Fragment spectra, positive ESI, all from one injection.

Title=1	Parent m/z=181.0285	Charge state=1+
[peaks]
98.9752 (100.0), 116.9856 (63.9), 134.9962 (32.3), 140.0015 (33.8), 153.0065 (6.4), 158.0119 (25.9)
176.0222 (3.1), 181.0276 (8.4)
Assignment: Probably not a sample metabolite as such: calcium adduct ion, CaC6H9N2O2+. It comes off at 467 s.

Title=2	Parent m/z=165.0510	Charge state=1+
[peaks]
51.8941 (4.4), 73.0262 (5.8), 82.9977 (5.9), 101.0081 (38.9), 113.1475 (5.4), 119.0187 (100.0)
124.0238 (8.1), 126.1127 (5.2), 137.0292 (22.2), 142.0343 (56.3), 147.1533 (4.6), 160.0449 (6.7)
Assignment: Probably not a sample metabolite as such: magnesium adduct ion, MgC6H9N2O2+. It comes off at 469 s.

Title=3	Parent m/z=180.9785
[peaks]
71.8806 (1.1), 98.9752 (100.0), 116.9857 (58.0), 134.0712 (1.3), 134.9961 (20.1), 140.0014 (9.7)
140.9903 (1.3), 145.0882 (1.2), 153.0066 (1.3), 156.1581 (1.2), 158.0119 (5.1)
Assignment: Likely inorganic or metal-containing ion. It comes off at 470 s.

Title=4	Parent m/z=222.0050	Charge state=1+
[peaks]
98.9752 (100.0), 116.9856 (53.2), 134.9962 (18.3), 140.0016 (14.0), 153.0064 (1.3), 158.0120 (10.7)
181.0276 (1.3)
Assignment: Probably not a sample metabolite as such: calcium adduct ion, CaC6H9NO4Na+. It comes off at 472 s.

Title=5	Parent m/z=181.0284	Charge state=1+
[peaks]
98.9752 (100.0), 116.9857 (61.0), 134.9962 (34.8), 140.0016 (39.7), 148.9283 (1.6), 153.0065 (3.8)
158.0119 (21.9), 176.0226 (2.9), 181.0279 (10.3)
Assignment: Probably not a sample metabolite as such: calcium adduct ion, CaC6H9N2O2+. It comes off at 472 s.

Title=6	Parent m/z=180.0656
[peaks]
52.0448 (5.3), 75.9282 (5.2), 81.0332 (9.5) (C5H5O+), 97.8531 (5.6), 124.0752 (18.0) (C7H10NO+), 152.0699 (45.4) (C8H10NO2+)
180.0650 (100.0) (precursor)
Assignment: C9H10NO3+; most likely C9H9NO3 as [M+H]+. No structure assigned. It comes off at 475 s.

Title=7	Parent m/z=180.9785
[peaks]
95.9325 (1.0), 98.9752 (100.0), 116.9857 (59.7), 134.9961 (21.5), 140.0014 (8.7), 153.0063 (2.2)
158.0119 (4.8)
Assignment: Likely inorganic or metal-containing ion. It comes off at 475 s.

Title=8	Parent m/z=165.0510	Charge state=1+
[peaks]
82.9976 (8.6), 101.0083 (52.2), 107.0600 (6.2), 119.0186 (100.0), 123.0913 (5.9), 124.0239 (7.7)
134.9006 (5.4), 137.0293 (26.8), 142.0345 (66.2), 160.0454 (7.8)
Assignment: Probably not a sample metabolite as such: magnesium adduct ion, MgC6H9N2O2+. It comes off at 476 s.

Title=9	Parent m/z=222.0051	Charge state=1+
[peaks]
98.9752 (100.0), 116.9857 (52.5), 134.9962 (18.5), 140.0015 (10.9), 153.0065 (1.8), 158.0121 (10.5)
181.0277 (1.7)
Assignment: Probably not a sample metabolite as such: calcium adduct ion, CaC6H9NO4Na+. It comes off at 477 s.

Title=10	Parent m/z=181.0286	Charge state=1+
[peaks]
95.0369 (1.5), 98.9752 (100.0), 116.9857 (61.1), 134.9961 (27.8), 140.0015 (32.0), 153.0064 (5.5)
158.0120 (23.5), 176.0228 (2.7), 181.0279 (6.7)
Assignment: Probably not a sample metabolite as such: calcium adduct ion, CaC6H9N2O2+. It comes off at 477 s.

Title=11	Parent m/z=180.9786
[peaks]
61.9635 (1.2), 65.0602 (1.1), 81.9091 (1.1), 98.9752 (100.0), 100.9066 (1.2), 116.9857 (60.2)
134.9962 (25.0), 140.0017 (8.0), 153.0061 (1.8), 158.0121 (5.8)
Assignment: Likely inorganic or metal-containing ion. It comes off at 480 s.

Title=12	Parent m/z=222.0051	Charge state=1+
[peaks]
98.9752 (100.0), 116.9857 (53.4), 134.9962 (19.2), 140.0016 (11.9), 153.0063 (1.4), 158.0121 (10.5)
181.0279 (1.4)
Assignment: Probably not a sample metabolite as such: calcium adduct ion, CaC6H9NO4Na+. It comes off at 482 s.

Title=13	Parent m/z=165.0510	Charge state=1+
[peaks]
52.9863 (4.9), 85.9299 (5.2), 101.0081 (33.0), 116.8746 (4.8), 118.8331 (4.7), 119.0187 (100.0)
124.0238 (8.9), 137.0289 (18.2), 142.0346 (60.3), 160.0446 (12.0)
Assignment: Probably not a sample metabolite as such: magnesium adduct ion, MgC6H9N2O2+. It comes off at 485 s.

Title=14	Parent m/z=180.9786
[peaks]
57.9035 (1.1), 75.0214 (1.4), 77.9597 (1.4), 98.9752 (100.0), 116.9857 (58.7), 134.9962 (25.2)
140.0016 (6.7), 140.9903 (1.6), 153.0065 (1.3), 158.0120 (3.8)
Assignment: Likely inorganic or metal-containing ion. It comes off at 485 s.

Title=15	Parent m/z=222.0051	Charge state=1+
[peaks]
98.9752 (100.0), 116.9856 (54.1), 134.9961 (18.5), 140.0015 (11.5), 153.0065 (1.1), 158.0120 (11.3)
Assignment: Probably not a sample metabolite as such: calcium adduct ion, CaC6H9NO4Na+. It comes off at 487 s.

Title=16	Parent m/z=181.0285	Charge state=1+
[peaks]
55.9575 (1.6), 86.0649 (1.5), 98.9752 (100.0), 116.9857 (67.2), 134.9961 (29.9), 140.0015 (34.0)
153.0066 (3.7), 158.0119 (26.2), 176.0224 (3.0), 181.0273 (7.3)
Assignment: Probably not a sample metabolite as such: calcium adduct ion, CaC6H9N2O2+. It comes off at 488 s.

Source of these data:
MS platform: Thermo Fusion
Run type: standard
Material: metabolite standards
Method: positive ion mode
Project: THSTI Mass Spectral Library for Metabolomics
